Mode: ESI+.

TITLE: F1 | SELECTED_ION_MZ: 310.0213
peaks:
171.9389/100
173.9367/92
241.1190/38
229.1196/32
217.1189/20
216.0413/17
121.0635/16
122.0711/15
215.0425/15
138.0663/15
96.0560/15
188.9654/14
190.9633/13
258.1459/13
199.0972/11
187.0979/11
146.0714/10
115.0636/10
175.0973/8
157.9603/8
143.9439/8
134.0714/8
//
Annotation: Unknown. Elutes at 5.6 min.

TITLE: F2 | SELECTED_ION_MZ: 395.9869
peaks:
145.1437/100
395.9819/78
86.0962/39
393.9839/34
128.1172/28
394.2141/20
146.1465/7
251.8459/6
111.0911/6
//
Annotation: Fragments with one fitting formula: 111.0911 C6H11N2+, 86.0962 C5H12N+. Possible markers: 86.0962 (leucine or isoleucine immonium). Elutes at 5.9 min.

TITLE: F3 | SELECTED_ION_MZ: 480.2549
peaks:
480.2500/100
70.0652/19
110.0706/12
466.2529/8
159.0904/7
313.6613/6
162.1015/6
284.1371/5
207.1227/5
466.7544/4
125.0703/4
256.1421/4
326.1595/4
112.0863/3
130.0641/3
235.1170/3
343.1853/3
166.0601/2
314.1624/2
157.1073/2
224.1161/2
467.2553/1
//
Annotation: Fragments with one fitting formula: 112.0863 C5H10N3+, 110.0706 C5H8N3+, 70.0652 C4H8N+. Possible markers: 110.0706 (histidine immonium), 70.0652 (proline immonium). Elutes at 6.0 min.

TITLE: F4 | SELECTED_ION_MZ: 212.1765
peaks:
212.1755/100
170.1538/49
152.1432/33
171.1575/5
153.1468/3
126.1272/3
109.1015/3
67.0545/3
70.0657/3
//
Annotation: Ion C11H22N3O+, likely [M+H]+ of C11H21N3O; structure open. Confidence 0.80. Elutes at 5.7 min.
Peak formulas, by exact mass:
- 67.0545 = C5H7+
- 70.0657 = C4H8N+
- 109.1015 = C8H13+
- 126.1272 = C8H16N+ (C3H6N2O lost)
- 152.1432 = C10H18N+ (CH4N2O lost)
- 170.1538 = C10H20NO+ (CH2N2 lost)
- 212.1755 = precursor

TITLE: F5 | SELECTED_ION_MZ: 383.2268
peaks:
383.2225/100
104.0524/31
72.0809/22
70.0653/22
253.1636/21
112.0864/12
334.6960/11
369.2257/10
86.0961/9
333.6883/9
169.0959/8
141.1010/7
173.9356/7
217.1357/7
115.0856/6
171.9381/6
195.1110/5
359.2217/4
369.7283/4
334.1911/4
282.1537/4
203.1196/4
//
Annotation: Fragments with one fitting formula: 112.0864 C5H10N3+, 86.0961 C5H12N+, 72.0809 C4H10N+, 70.0653 C4H8N+. Possible markers: 86.0961 (leucine or isoleucine immonium), 70.0653 (proline immonium). Elutes at 5.9 min.

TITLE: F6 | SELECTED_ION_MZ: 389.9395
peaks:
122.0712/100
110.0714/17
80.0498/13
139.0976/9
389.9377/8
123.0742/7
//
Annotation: Fragments with one fitting formula: 139.0976 C6H11N4+, 122.0712 C6H8N3+, 80.0498 C5H6N+. Elutes at 5.7 min.

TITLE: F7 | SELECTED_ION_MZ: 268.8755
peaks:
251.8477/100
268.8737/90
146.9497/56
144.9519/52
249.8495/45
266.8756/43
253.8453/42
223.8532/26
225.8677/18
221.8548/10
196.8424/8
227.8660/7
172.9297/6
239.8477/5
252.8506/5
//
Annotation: Likely inorganic or metal-containing ion. Confidence 0.80. Elutes at 5.8 min.

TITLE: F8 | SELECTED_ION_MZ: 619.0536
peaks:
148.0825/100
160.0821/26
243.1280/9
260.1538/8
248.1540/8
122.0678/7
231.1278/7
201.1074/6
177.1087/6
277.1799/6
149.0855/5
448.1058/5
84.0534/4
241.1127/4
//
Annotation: Tentative composition C22H25Br2N10O2+. This scan alone may not settle the call. Confidence 0.70. Elutes at 6.1 min.
Candidates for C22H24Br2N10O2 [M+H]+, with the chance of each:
- Sceptrin, N=c1[nH]cc(C2C(CNC(=O)c3cc(Br)c[nH]3)C(CNC(=O)c3cc(Br)c[nH]3)C2c2c[nH]c(=N)[nH]2)[nH]1: 0.25
- Ageliferin, Nc1nc(C2c3[nH]c(N)nc3CC(CNC(=O)c3cc(Br)c[nH]3)C2CNC(=O)c2cc(Br)c[nH]2)c[nH]1: 0.17
- Nc1ncc(C(CCNC(=O)c2cc(Br)c[nH]2)c2[nH]c(N)nc2C=CCNC(=O)c2cc(Br)c[nH]2)[nH]1: 0.06
- something else: 0.52

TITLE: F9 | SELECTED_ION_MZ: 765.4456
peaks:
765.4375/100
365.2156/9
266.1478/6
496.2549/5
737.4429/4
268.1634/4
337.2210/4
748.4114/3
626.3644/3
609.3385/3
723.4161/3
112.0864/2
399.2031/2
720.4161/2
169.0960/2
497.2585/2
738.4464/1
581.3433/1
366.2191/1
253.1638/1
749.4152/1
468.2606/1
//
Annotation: Fragments with one fitting formula: 112.0864 C5H10N3+. Elutes at 5.9 min.

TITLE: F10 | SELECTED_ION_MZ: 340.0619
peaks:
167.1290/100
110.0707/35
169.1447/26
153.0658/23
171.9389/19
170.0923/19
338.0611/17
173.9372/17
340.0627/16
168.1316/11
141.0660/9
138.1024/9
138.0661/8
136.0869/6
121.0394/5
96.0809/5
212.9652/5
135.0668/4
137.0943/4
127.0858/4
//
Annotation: Fragments with one fitting formula: 141.0660 C6H9N2O2+, 138.1024 C7H12N3+, 138.0661 C6H8N3O+, 136.0869 C7H10N3+, 110.0707 C5H8N3+. Possible markers: 110.0707 (histidine immonium). Elutes at 5.6 min.

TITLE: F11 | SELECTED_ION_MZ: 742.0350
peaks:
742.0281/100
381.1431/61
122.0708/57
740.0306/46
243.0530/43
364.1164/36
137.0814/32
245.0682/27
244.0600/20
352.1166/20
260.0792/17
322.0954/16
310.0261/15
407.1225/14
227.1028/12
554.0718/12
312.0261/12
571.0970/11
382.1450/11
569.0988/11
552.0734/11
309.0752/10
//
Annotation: Fragments with one fitting formula: 122.0708 C6H8N3+. Elutes at 6.0 min.

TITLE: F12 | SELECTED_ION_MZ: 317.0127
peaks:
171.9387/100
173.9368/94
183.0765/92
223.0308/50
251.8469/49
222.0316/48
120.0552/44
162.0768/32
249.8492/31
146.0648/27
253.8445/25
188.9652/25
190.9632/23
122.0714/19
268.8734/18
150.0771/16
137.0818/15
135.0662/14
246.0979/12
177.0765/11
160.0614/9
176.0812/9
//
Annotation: Not annotated. Elutes at 5.6 min.

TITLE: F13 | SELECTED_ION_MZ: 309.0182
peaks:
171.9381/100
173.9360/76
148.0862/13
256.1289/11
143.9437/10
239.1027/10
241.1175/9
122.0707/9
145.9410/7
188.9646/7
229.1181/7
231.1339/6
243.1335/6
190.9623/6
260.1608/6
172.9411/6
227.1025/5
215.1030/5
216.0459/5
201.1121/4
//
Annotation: Unassigned. Elutes at 6.0 min.

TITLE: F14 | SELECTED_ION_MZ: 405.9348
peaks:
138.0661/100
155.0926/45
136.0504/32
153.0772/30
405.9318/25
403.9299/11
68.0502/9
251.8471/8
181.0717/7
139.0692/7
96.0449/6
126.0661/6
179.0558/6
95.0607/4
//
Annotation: Fragments with one fitting formula: 155.0926 C6H11N4O+, 138.0661 C6H8N3O+, 126.0661 C5H8N3O+, 96.0449 C5H6NO+, 68.0502 C4H6N+. Elutes at 5.7 min.

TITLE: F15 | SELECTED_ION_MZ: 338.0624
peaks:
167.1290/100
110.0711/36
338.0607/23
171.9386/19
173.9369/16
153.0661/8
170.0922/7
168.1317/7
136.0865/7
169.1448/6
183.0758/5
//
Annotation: Fragments with one fitting formula: 153.0661 C7H9N2O2+, 136.0865 C7H10N3+, 110.0711 C5H8N3+. Possible markers: 110.0711 (histidine immonium). Elutes at 5.6 min.

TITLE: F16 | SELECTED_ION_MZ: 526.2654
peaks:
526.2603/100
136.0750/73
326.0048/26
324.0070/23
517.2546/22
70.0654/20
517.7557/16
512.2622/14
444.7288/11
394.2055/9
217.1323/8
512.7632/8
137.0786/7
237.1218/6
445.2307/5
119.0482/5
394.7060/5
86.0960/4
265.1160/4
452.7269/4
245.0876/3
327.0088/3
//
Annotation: Fragments with one fitting formula: 86.0960 C5H12N+, 70.0654 C4H8N+. Possible markers: 70.0654 (proline immonium). Elutes at 6.0 min.

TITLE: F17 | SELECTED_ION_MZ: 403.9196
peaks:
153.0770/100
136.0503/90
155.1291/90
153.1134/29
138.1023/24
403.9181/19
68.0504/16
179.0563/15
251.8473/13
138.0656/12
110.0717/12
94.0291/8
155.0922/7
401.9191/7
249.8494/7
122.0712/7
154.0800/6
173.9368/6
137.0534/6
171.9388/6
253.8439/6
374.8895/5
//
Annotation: Fragments with one fitting formula: 155.1291 C7H15N4+, 155.0922 C6H11N4O+, 153.1134 C7H13N4+, 138.1023 C7H12N3+, 138.0656 C6H8N3O+, 122.0712 C6H8N3+, 94.0291 C5H4NO+, 68.0504 C4H6N+. Elutes at 5.8 min.

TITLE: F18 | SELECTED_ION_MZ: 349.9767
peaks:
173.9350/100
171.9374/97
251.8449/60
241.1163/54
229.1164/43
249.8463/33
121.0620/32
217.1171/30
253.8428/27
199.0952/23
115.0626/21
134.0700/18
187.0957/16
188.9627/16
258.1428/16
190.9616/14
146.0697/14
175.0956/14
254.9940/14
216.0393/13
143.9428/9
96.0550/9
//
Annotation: Fragments with one fitting formula: 96.0550 C4H6N3+. Elutes at 6.2 min.

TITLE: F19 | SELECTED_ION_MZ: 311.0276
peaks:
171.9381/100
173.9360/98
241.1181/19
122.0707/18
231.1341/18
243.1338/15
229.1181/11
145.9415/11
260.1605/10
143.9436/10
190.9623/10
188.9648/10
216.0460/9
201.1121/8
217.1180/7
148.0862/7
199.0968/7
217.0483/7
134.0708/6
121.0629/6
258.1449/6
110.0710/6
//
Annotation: Fragments with one fitting formula: 134.0708 C7H8N3+, 110.0710 C5H8N3+. Elutes at 5.9 min.

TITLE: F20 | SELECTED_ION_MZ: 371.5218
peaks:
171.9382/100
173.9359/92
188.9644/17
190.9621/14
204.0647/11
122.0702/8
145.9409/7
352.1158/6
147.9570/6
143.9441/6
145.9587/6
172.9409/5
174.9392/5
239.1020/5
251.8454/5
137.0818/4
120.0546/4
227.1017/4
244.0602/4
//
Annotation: Likely inorganic or metal-containing ion. Confidence 0.80. Elutes at 6.0 min.

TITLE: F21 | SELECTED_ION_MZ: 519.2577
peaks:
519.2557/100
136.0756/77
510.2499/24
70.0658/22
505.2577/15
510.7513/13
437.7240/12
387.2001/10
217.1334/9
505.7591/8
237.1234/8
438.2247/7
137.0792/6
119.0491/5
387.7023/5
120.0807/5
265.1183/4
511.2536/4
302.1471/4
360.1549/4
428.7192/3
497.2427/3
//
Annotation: Fragments with one fitting formula: 120.0807 C8H10N+, 70.0658 C4H8N+. Possible markers: 70.0658 (proline immonium). Elutes at 5.8 min.

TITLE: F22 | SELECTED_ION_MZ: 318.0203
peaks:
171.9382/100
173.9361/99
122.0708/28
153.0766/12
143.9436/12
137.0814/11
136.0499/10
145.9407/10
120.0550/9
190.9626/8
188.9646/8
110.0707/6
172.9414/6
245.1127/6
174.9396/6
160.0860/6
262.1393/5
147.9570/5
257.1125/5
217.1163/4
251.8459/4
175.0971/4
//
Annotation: Fragments with one fitting formula: 110.0707 C5H8N3+. Elutes at 5.9 min.

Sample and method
Sample origin: Axinella (sponge)
Preparation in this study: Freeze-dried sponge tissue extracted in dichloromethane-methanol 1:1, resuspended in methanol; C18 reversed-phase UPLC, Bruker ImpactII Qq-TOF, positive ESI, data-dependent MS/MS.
Material: frozen sponge tissue
Method: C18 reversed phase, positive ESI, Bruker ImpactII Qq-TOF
Setting: Solomon Islands
Extract: dichloromethane-methanol (1:1)
Project: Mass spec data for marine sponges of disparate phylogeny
